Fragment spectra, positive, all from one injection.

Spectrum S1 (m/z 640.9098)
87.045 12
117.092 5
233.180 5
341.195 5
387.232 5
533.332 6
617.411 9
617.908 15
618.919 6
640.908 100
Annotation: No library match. No confident formula. Small ions: 87.045 C4H7O2+. It comes off at 534 s.

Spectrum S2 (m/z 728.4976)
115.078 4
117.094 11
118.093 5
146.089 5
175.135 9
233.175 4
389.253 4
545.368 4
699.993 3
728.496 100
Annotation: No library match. No confident formula. Small ions: 115.078 C6H11O2+. It comes off at 538 s.

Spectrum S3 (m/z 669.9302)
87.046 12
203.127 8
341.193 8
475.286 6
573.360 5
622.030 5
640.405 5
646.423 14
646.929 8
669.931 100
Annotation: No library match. No confident formula. Small ions: 87.046 C4H7O2+. It comes off at 540 s.

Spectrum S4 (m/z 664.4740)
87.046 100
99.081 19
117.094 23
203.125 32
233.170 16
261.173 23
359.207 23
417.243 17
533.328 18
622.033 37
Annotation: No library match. No confident formula. Small ions: 87.046 C4H7O2+. It comes off at 541 s.

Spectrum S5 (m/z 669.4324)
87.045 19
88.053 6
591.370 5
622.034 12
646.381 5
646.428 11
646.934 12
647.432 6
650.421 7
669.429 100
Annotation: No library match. No confident formula. Small ions: 87.045 C4H7O2+. It comes off at 542 s.

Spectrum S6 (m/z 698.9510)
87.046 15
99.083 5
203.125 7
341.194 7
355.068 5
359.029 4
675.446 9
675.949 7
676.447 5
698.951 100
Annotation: Likely siloxane background ion. A better scan would help confirm this. It comes off at 547 s.

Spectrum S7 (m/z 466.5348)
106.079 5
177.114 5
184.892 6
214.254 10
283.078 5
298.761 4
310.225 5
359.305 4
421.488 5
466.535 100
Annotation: Tentative composition C32H68N+. It comes off at 550 s.

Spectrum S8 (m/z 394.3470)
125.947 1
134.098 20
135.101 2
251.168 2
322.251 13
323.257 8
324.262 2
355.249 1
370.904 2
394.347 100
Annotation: C28H44N+; most likely C28H43N as [M+H]+. No structure assigned. A better scan would help confirm this. It comes off at 567 s.
Candidates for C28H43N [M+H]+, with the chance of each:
DODPA, CC(C)(C)CC(C)(C)c1ccc(Nc2ccc(C(C)(C)CC(C)(C)C)cc2)cc1 0.30
CCC(C)CC(C)(C)c1ccc(Nc2ccc(C(C)(C)CC(C)(C)C)cc2)cc1 0.05
not listed 0.65
Annotated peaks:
394.347: C28H44N+ (precursor)
322.251: C23H32N+
134.098: C9H12N+

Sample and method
Organism or sample type: Staphylococcus aureus
MS platform: maxis
Preparation in this study: Untargeted reversed-phase C18 HRLC-MS/MS on a Bruker maxis instrument.
Sample: medium: CA-MHB
Project: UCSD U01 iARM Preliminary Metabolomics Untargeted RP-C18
Tags: UCSD U01
Repository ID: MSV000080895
